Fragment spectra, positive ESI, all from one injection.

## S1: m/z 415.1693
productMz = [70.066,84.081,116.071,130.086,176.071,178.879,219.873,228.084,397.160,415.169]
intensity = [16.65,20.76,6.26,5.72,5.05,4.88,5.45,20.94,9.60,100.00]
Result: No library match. Ranked ion formulas (unconfirmed): C18H27N2O9+, score 0.33. Precursor loses H2O to 397.160. Low-mass fragments fit 130.086 C6H12NO2+, 116.071 C5H10NO2+, 84.081 C5H10N+, 70.066 C4H8N+. Retention time: 0.4 min.

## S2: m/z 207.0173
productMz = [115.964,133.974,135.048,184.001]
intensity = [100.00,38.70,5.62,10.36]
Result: Likely inorganic or metal-containing ion. Retention time: 10.2 min.

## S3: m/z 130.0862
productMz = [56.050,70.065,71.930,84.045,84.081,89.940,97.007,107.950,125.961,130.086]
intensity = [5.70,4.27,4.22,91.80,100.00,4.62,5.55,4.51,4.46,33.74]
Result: Tentatively Pipecolic acid, O=C(O)C1CCCCN1 (C6H11NO2, [M+H]+). Class: Carboxylic acids and derivatives. Retention time: 0.4 min.
Ranked candidates for C6H11NO2 [M+H]+: Pipecolic acid, O=C(O)C1CCCCN1, p=69%; not listed, p=31%
Assigned peaks: 56.050 = C3H6N+; 70.065 = C4H8N+; 84.045 = C4H6NO+; 84.081 = C5H10N+; 130.086 = precursor

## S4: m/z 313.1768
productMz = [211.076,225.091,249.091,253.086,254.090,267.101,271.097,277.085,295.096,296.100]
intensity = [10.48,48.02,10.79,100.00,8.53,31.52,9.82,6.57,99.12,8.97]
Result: Likely metal adduct ion. Retention time: 3.4 min.

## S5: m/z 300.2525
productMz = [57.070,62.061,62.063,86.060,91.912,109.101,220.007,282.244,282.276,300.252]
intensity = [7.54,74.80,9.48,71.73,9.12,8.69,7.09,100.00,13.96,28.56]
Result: C17H34NO3+; most likely C17H33NO3 as [M+H]+. No structure assigned. Retention time: 6.1 min.
Ranked candidates for C17H33NO3 [M+H]+: CCCCCCCCCCCCC(=O)CC(=O)NCCO (in silico), p=6%; 2-[methyl(tetradecanoyl)amino]acetic acid, CCCCCCCCCCCCCC(=O)N(C)CC(=O)O, p=3%; CCCCC(=O)CCCCCCCCCC(=O)NCCO (in silico), p=3%; not listed, p=88%
Assigned peaks: 57.070 = C4H9+; 62.061 = C2H8NO+; 86.060 = C4H8NO+; 109.101 = C8H13+; 282.244 = C17H32NO2+; 300.252 = precursor

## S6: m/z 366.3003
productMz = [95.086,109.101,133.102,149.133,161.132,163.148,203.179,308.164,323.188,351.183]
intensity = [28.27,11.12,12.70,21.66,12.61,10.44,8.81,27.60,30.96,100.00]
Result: Ion formula probably C22H40NO3+. Retention time: 7.1 min.

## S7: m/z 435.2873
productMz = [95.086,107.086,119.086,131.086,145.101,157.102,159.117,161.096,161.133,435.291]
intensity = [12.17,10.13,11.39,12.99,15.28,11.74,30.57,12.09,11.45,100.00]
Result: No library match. Formula: undetermined. Low-mass fragments fit 159.117 C12H15+, 157.102 C12H13+, 145.101 C11H13+, 131.086 C10H11+, 119.086 C9H11+, 107.086 C8H11+, 95.086 C7H11+. Retention time: 4.2 min.

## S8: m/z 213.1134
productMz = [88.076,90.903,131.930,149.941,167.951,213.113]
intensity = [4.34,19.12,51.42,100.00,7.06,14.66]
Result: Likely inorganic or metal-containing ion. Retention time: 8.4 min.

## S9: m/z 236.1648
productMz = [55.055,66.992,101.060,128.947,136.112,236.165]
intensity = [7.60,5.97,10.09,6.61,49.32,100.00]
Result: C14H22NO2+; most likely C14H21NO2 as [M+H]+. No structure assigned. Retention time: 2.2 min.
Assigned peaks: 55.055 = C4H7+; 101.060 = C5H9O2+; 136.112 = C9H14N+; 236.165 = precursor

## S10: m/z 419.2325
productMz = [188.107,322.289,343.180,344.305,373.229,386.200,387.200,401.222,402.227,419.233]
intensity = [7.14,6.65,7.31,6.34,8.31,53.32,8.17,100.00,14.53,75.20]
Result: Ion formula probably C26H31N2O3+. This scan alone may not settle the call. Retention time: 6.2 min.
Assigned peaks: 188.107 = C12H14NO+; 343.180 = C23H23N2O+; 373.229 = C25H29N2O+; 386.200 = C25H26N2O2+•; 401.222 = C26H29N2O2+; 419.233 = precursor

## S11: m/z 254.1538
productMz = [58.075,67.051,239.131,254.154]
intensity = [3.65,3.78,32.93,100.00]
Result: C17H20NO+; most likely C17H19NO as [M+H]+. No structure assigned. Retention time: 3.7 min.
Assigned peaks: 239.131 = C16H17NO+•; 254.154 = precursor

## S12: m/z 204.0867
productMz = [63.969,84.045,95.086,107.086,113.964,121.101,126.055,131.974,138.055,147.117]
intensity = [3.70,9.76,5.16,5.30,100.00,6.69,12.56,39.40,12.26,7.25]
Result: Composition C8H14NO5+; not identified further. Some main peaks are unassigned, so the spectrum may be mixed. Retention time: 6.7 min.

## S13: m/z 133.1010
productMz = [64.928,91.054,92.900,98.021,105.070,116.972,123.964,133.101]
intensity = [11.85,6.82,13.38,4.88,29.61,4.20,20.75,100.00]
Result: Composition C10H13+; not identified further. Retention time: 8.3 min.

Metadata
Sample origin: Mus musculus
MS platform: Q Exactive
Method: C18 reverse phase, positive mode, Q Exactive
Setting: chronic disruption of rhythms
Material: feces
Strain: C57BL/6N
Time: day 62
Treatment: vehicle (borate-buffered saline)
Latitude and longitude as deposited: 40.10 N, 107.25 W
Social defeat: SD
Data set: ONR Primary - Stool
